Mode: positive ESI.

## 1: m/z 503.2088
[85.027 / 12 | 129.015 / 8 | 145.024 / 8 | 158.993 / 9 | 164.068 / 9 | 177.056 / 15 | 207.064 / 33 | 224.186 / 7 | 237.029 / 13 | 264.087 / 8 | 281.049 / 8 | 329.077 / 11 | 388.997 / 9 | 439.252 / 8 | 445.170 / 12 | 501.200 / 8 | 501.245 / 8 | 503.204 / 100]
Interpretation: Ion formula C21H36NaO12+; adduct and structure open. Another ion of the same compound would help confirm this. tR 2.0 min.

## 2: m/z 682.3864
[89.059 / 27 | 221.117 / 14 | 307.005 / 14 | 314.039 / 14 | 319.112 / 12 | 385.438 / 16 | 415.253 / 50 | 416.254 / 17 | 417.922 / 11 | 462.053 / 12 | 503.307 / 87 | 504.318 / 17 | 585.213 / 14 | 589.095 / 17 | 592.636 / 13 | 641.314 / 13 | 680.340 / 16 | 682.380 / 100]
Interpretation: Ion formula C28H60NO17+; adduct and structure open. This scan alone may not settle the call. tR 2.1 min.

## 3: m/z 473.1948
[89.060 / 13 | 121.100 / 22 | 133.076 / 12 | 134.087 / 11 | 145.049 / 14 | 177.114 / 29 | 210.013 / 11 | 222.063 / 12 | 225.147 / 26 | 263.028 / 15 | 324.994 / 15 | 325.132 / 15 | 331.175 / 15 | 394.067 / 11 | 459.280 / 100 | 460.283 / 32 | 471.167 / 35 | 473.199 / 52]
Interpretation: Small ions: 89.060 C4H9O2+. tR 2.1 min.

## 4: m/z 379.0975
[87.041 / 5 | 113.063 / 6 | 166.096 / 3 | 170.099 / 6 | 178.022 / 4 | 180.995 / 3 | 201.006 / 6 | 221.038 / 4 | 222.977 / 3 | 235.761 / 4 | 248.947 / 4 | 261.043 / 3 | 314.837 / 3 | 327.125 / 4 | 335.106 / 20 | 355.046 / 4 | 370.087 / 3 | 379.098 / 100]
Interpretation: Best ion formula, uncertain: C16H20NaO9+. Another ion of the same compound would help confirm this. tR 2.1 min.

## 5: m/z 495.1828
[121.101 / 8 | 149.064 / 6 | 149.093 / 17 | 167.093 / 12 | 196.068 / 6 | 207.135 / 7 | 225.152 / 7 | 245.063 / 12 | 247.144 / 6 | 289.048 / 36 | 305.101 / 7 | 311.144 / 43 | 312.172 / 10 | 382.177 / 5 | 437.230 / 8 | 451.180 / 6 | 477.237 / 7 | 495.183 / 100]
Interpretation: Best ion formula, uncertain: C24H31O11+. This scan alone may not settle the call. tR 2.2 min.

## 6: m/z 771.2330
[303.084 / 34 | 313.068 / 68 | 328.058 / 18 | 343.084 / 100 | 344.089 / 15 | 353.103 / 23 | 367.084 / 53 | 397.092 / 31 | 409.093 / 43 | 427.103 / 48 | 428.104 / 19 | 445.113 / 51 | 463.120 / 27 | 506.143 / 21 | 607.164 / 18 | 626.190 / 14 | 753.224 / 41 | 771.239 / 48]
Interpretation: [M+H]+ of C34H42O20; a weak lead is 7-O-[alpha-rhamnosyl-(1->2)-glucosyl]isoscoparin, COc1cc(-c2cc(=O)c3c(O)c(C4OC(CO)C(O)C(O)C4O)c(OC4OC(CO)C(O)C(O)C4OC4OC(C)C(O)C(O)C4O)cc3o2)ccc1O or something close to it. Class: Flavonoids. Estimated probability 0.52. tR 2.2 min.
Peak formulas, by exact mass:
  m/z 303.084 C16H15O6+
  m/z 313.068 C17H13O6+
  m/z 343.084 C11H19O12+
  m/z 353.103 C20H17O6+
  m/z 367.084 C13H19O12+
  m/z 397.092 C21H17O8+
  m/z 463.120 C22H23O11+
  m/z 753.224 C34H41O19+
  m/z 771.239 C34H43O20+ (precursor)

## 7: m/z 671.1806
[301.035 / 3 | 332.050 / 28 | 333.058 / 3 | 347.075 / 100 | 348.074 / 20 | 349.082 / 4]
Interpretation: Likely formula C29H34O18 ([M+H]+, ion C29H35O18+). Class: Flavonoids. Estimated probability 0.97. tR 2.2 min.
Possible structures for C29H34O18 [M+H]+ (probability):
  COc1cc(-c2oc3cc(O)c(OC)c(O)c3c(=O)c2OC2OC(COC3OC(CO)C(O)C(O)C3O)C(O)C(O)C2O)ccc1O, p=8%
  Limocitrin 3-O-sophoroside, COc1cc(-c2oc3c(OC)c(O)cc(O)c3c(=O)c2OC2OC(CO)C(O)C(O)C2OC2OC(CO)C(O)C(O)C2O)ccc1O, p=3%
  COc1cc(-c2oc3c(OC)c(O)cc(O)c3c(=O)c2OC2OC(COC3OC(CO)C(O)C(O)C3O)C(O)C(O)C2O)ccc1O (in silico), p=3%
  something else, p=86%
Peak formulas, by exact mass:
  m/z 347.075 C17H15O8+

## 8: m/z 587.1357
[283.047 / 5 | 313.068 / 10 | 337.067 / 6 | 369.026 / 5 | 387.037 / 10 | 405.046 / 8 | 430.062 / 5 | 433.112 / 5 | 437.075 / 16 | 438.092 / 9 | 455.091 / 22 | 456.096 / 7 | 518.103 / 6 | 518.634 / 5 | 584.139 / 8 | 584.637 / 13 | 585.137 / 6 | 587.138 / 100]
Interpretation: Best ion formula, uncertain: C26H28NaO14+. Estimated probability 0.85. tR 2.2 min.
Possible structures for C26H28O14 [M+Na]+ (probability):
  Isovitexin 2''-O-arabinoside, O=c1cc(-c2ccc(O)cc2)oc2cc(O)c(C3OC(CO)C(O)C(O)C3OC3OCC(O)C(O)C3O)c(O)c12, p=15%
  O=c1cc(-c2ccc(O)cc2)oc2c(C3OC(CO)C(O)C(O)C3OC3OC(CO)C(O)C3O)c(O)cc(O)c12, p=8%
  O=c1cc(-c2ccc(O)cc2)oc2c(C3OC(CO)C(O)C(O)C3OC3OCC(O)C(O)C3O)c(O)cc(O)c12, p=4%
  Ficuflavoside, O=c1cc(-c2ccc(O)cc2)oc2c(C3OC(CO)C(O)C(O)C3OC3OCC(O)(CO)C3O)c(O)cc(O)c12, p=3%
  something else, p=70%
Peak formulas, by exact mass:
  m/z 387.037 C18H11O10+
  m/z 405.046 C18H13O11+
  m/z 455.091 C21H20NaO10+
  m/z 587.138 C26H28NaO14+ (precursor)

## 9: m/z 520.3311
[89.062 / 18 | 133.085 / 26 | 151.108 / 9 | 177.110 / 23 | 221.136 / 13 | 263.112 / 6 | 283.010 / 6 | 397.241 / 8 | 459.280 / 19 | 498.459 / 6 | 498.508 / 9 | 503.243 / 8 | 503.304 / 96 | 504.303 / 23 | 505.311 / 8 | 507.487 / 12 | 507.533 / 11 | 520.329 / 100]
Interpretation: Best ion formula, uncertain: C22H50NO12+. Estimated probability 0.68. tR 2.3 min.
Peak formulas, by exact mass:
  m/z 133.085 C6H13O3+
  m/z 177.110 C8H17O4+
  m/z 221.136 C10H21O5+
  m/z 263.112 C11H19O7+
  m/z 459.280 C20H43O11+
  m/z 503.304 C22H47O12+
  m/z 504.303 C21H46NO12+
  m/z 520.329 C22H50NO12+ (precursor)

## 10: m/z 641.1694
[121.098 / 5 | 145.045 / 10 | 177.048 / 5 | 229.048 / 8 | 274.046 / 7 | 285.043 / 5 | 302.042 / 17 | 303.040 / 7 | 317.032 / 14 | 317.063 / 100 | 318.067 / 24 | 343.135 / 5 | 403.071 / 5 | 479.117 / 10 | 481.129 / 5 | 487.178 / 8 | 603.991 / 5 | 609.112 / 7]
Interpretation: [M+H]+ of C28H32O17; a weak lead is Isorhamnetin 3-sophoroside, COc1cc(-c2oc3cc(O)cc(O)c3c(=O)c2OC2OC(CO)C(O)C(O)C2OC2OC(CO)C(O)C(O)C2O)ccc1O or something close to it. Estimated probability 0.51. tR 2.3 min.
Possible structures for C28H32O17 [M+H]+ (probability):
  Isorhamnetin 3-gentiobioside, COc1cc(-c2oc3cc(O)cc(O)c3c(=O)c2OC2OC(COC3OC(CO)C(O)C(O)C3O)C(O)C(O)C2O)ccc1O, p=8%
  Isorhamnetin 3-sophoroside, COc1cc(-c2oc3cc(O)cc(O)c3c(=O)c2OC2OC(CO)C(O)C(O)C2OC2OC(CO)C(O)C(O)C2O)ccc1O, p=4%
  something else, p=88%
Peak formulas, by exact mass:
  m/z 229.048 C13H9O4+
  m/z 285.043 C8H13O11+
  m/z 317.032 C8H13O13+
  m/z 317.063 C16H13O7+
  m/z 343.135 C16H23O8+
  m/z 403.071 C12H19O15+
  m/z 479.117 C22H23O12+
  m/z 481.129 C22H25O12+

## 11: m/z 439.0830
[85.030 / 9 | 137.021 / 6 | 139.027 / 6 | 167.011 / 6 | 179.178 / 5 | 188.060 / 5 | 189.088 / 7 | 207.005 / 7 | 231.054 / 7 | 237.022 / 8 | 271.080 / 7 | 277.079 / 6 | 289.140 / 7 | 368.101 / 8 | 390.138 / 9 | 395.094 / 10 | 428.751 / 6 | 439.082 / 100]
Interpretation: Ion formula C17H20NaO12+; adduct and structure open. Another ion of the same compound would help confirm this. tR 2.3 min.

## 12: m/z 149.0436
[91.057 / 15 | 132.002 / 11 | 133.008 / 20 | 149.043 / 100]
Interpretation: Best ion formula, uncertain: C5H9O5+. This scan alone may not settle the call. tR 2.4 min.

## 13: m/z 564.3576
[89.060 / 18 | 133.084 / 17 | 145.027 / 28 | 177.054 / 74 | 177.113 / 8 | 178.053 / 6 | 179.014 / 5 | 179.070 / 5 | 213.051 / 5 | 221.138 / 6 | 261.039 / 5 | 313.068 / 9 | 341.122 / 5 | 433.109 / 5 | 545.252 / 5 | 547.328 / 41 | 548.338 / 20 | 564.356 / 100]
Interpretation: Tentatively dodecaethylene glycol, OCCOCCOCCOCCOCCOCCOCCOCCOCCOCCOCCOCCO (C24H50O13, [M+NH4]+). Class: Organooxygen compounds. Estimated probability 0.68. tR 2.4 min.
Possible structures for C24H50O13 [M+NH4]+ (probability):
  dodecaethylene glycol, OCCOCCOCCOCCOCCOCCOCCOCCOCCOCCOCCOCCO, p=68%
  something else, p=32%
Peak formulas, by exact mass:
  m/z 89.060 C4H9O2+
  m/z 133.084 C6H13O3+
  m/z 145.027 C9H5O2+
  m/z 177.054 C10H9O3+
  m/z 179.070 C10H11O3+
  m/z 221.138 C10H21O5+
  m/z 547.328 C24H51O13+
  m/z 564.356 C24H54NO13+ (precursor)

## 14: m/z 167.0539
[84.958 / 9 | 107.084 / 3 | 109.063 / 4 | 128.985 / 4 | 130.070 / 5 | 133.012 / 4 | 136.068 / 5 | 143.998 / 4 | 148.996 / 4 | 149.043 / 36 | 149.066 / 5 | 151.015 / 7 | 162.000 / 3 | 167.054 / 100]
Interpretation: Best ion formula, uncertain: C5H11O6+. This scan alone may not settle the call. tR 2.4 min.

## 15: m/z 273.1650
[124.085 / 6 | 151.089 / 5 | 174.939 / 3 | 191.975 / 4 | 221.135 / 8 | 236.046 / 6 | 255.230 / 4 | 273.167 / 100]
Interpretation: Ion formula C12H26NaO5+; adduct and structure open. Another ion of the same compound would help confirm this. tR 2.4 min.

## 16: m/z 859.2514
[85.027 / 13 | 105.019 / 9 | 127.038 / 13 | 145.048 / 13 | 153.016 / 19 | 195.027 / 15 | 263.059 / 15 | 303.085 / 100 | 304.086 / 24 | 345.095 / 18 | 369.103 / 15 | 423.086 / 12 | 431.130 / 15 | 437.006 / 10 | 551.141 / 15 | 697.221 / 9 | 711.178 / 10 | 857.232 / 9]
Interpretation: Best ion formula, uncertain: C37H47O23+. Class: Flavonoids. Estimated probability 0.80. tR 2.4 min.
Peak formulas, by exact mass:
  m/z 85.027 C4H5O2+
  m/z 105.019 C3H5O4+
  m/z 127.038 C6H7O3+
  m/z 145.048 C6H9O4+
  m/z 195.027 C9H7O5+
  m/z 263.059 C6H15O11+
  m/z 303.085 C16H15O6+
  m/z 345.095 C18H17O7+
  m/z 369.103 C13H21O12+
  m/z 423.086 C26H15O6+
  m/z 697.221 C28H41O20+
  m/z 711.178 C31H35O19+

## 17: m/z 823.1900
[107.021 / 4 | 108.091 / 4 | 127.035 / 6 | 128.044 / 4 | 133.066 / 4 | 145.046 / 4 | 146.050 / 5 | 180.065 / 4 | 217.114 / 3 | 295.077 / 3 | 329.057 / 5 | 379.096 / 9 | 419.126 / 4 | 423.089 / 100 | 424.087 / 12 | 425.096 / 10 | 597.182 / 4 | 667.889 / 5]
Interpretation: Best ion formula, uncertain: C34H40NaO22+. Estimated probability 0.57. tR 2.5 min.
Peak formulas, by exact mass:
  m/z 127.035 C4H8NaO3+
  m/z 145.046 C4H10NaO4+

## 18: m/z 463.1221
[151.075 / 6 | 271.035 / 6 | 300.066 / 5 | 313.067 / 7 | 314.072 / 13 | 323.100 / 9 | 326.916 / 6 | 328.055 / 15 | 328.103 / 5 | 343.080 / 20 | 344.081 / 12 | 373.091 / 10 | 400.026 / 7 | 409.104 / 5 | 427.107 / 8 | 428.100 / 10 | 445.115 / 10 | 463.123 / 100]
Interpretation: Ion formula C22H23O11+; adduct and structure open. This scan alone may not settle the call. tR 2.5 min.

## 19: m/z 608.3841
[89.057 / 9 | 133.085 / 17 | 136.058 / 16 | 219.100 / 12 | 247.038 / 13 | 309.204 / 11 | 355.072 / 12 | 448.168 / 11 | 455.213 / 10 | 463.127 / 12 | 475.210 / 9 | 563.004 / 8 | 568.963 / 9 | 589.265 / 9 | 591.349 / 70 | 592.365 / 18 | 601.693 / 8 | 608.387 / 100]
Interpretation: Best ion formula, uncertain: C26H58NO14+. This scan alone may not settle the call. tR 2.5 min.

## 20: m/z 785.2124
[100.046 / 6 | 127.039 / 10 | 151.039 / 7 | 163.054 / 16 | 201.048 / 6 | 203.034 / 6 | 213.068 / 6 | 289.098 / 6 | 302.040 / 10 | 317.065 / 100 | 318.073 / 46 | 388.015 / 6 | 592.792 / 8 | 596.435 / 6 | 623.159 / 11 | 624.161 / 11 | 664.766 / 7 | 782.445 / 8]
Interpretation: Likely formula C34H40O21 ([M+H]+, ion C34H41O21+). Estimated probability 0.78. tR 2.5 min.
Peak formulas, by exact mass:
  m/z 127.039 C6H7O3+
  m/z 151.039 C8H7O3+
  m/z 163.054 C13H7+
  m/z 203.034 C11H7O4+
  m/z 213.068 C17H9+
  m/z 289.098 C23H13+
  m/z 317.065 C16H13O7+
  m/z 623.159 C28H31O16+

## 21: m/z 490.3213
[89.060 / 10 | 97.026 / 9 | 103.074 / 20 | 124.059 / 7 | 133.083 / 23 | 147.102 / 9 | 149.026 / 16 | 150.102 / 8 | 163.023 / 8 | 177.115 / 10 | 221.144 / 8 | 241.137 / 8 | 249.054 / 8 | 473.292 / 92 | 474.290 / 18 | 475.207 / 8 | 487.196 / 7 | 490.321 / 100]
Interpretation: Ion formula C21H48NO11+; adduct and structure open. This scan alone may not settle the call. Estimated probability 0.93. tR 2.5 min.
Peak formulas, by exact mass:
  m/z 89.060 C4H9O2+
  m/z 103.074 C5H11O2+
  m/z 147.102 C7H15O3+
  m/z 163.023 C5H7O6+
  m/z 473.292 C21H45O11+
  m/z 474.290 C20H44NO11+
  m/z 490.321 C21H48NO11+ (precursor)

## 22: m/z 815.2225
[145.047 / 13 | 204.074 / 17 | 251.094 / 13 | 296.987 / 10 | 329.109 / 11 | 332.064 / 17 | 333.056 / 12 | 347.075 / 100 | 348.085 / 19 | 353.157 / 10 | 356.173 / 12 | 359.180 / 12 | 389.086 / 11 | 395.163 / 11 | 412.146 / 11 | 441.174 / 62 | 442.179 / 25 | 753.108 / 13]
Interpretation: Best ion formula, uncertain: C35H43O22+. Estimated probability 0.57. tR 2.6 min.
Peak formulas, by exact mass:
  m/z 329.109 C11H21O11+
  m/z 347.075 C17H15O8+
  m/z 353.157 C18H25O7+
  m/z 359.180 C28H23+
  m/z 389.086 C19H17O9+
  m/z 395.163 C27H23O3+
  m/z 441.174 C21H29O10+

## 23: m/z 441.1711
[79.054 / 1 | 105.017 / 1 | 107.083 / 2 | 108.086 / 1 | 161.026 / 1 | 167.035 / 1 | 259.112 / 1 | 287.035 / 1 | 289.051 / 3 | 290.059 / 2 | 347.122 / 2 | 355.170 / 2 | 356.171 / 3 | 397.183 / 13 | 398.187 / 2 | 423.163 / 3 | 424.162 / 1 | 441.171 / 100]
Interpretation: Best ion formula, uncertain: C19H30NaO10+. This scan alone may not settle the call. Estimated probability 0.79. tR 2.6 min.
Peak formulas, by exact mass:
  m/z 79.054 C6H7+
  m/z 105.017 C3H5O4+
  m/z 259.112 C10H20NaO6+
  m/z 287.035 C9H12NaO9+
  m/z 289.051 C9H14NaO9+
  m/z 355.170 C16H28NaO7+
  m/z 397.183 C18H30NaO8+
  m/z 423.163 C19H28NaO9+
  m/z 441.171 C19H30NaO10+ (precursor)

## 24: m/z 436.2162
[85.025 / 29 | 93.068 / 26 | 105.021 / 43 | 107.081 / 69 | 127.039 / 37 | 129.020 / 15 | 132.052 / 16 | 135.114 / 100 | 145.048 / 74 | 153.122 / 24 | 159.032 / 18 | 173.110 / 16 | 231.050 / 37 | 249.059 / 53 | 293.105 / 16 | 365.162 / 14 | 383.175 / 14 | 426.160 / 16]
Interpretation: Ion formula C19H34NO10+; adduct and structure open. tR 2.6 min.

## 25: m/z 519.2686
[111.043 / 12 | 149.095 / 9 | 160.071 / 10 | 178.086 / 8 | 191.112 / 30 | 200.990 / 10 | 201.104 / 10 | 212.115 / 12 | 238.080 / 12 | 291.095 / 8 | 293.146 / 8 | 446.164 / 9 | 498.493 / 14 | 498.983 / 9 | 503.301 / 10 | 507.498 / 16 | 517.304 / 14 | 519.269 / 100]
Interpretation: Best ion formula, uncertain: C27H39N2O8+. This scan alone may not settle the call. tR 2.6 min.

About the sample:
Source: Citrus sinensis
Instrument: maXis 4G
This injection: extract: ethanol (100%); material: leaf
Study: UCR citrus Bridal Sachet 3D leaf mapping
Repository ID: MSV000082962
